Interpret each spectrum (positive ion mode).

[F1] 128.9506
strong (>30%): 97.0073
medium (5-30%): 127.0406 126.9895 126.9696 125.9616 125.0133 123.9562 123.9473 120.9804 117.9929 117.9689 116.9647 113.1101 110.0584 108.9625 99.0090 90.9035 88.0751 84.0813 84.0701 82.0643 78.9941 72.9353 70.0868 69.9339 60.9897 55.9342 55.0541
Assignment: Ion formula probably C2H3Cl2O2+. This scan alone may not settle the call. Much of the strong signal is not assigned to this ion. RT 5.5 min.

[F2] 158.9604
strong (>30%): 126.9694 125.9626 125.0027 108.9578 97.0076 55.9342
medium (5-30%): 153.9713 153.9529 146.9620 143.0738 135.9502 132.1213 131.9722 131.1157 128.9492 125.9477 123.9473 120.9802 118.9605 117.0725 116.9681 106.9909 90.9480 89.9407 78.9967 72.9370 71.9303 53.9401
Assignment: Reads as inorganic or metal-containing ion. RT 5.6 min.

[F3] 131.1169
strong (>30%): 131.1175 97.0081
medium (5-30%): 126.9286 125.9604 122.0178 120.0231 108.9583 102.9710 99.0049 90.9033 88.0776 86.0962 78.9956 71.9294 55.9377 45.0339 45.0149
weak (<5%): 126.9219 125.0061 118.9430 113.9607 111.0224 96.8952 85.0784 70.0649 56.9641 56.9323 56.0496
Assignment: Ion formula probably C6H15N2O+. This scan alone may not settle the call. Much of the strong signal is not assigned to this ion. RT 5.8 min.

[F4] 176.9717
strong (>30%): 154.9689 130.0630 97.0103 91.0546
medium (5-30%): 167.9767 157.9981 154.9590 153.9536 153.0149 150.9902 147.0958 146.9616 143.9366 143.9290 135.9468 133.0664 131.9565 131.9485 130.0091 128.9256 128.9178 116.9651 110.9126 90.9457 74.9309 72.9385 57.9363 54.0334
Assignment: Reads as inorganic or metal-containing ion. RT 5.8 min.

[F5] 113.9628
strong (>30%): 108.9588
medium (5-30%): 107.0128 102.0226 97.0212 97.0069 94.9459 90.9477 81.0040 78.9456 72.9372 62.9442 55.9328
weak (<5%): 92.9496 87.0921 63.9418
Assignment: Reads as inorganic or metal-containing ion. RT 5.9 min.

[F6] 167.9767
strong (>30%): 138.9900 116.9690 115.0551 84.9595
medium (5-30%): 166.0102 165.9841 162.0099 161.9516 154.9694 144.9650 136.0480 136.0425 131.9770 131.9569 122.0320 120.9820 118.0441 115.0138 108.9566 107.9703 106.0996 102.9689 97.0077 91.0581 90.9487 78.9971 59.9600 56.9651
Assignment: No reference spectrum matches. No confident formula. Losses from the precursor: 2 H2O to 131.9569. RT 6.0 min.

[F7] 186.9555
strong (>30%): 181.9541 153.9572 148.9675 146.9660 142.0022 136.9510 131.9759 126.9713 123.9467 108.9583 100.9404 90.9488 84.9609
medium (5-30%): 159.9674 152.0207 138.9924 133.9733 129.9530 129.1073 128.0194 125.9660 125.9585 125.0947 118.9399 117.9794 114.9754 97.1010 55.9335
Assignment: Reads as inorganic or metal-containing ion. RT 6.1 min.

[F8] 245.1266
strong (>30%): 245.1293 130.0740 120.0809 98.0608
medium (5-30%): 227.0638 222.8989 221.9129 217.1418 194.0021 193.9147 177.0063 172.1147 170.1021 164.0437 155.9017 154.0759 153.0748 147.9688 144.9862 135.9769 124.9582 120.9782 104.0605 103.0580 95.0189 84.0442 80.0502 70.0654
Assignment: The ion is C14H17N2O2+. This scan alone may not settle the call. Much of the strong signal is not assigned to this ion. RT 6.2 min.

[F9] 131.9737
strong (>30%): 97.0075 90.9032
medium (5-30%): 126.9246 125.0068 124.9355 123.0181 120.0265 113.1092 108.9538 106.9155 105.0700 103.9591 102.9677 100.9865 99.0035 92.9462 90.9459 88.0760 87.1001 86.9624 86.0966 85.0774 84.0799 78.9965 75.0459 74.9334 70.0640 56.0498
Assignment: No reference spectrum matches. No confident formula. RT 6.2 min.

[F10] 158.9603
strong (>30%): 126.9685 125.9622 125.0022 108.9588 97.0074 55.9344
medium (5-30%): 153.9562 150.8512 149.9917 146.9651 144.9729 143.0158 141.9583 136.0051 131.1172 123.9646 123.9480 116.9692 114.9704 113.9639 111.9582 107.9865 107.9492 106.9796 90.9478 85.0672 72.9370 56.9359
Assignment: Reads as inorganic or metal-containing ion. RT 6.3 min.

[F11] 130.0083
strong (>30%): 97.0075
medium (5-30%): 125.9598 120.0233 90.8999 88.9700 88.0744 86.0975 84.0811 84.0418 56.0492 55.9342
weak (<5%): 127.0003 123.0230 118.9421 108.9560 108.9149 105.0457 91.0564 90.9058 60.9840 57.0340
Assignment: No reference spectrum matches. No confident formula. RT 6.3 min.

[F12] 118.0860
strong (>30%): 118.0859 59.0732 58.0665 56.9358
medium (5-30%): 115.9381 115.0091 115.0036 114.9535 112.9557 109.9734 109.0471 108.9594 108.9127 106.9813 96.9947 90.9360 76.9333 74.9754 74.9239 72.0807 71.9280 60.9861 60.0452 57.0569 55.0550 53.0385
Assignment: The ion is C5H12NO2+. RT 6.3 min.

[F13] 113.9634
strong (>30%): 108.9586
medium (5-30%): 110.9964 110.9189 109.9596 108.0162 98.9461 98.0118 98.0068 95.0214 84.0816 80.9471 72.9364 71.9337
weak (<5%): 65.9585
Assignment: Reads as inorganic or metal-containing ion. RT 6.4 min.

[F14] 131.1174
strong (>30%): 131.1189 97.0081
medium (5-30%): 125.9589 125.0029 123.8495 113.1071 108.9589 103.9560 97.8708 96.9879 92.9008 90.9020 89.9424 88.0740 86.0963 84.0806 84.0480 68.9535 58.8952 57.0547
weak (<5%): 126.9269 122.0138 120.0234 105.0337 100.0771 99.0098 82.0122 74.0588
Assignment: Ion formula probably C6H15N2O+. Much of the strong signal is not assigned to this ion. RT 6.4 min.

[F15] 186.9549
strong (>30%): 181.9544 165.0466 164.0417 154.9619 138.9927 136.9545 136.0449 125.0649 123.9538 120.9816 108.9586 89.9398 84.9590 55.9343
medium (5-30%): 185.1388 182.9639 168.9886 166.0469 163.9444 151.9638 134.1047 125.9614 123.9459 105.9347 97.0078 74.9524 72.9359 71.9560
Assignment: Reads as inorganic or metal-containing ion. RT 6.6 min.

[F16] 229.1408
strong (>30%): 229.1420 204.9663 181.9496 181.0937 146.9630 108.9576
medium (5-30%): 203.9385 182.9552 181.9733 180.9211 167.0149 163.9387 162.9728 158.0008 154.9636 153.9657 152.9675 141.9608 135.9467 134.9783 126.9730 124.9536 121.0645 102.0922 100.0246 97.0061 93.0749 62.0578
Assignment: The ion is C10H22NaO4+. Another ion of the same compound would help confirm this. Much of the strong signal is not assigned to this ion. RT 6.6 min.

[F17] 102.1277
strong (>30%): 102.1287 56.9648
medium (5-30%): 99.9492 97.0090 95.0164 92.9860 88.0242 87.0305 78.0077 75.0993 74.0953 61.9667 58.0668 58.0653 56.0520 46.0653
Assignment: Likely formula C6H15N ([M+H]+, ion C6H16N+). Much of the strong signal is not assigned to this ion. RT 6.7 min.

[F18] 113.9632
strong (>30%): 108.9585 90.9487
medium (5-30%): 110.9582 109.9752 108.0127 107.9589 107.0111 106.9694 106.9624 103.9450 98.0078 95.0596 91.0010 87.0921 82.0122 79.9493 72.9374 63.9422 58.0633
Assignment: Reads as inorganic or metal-containing ion. RT 6.8 min.

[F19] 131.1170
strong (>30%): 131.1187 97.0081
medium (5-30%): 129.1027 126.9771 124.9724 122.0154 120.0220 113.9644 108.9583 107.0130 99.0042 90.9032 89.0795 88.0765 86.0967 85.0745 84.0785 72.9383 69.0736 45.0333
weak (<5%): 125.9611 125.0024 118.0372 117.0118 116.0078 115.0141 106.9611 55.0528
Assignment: Ion formula probably C6H15N2O+. This scan alone may not settle the call. Much of the strong signal is not assigned to this ion. RT 6.8 min.

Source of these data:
MS platform: UHPLC-ESI-MS qTof
Study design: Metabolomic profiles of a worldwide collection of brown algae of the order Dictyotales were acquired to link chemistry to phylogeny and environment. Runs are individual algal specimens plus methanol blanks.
Run type: blank
Data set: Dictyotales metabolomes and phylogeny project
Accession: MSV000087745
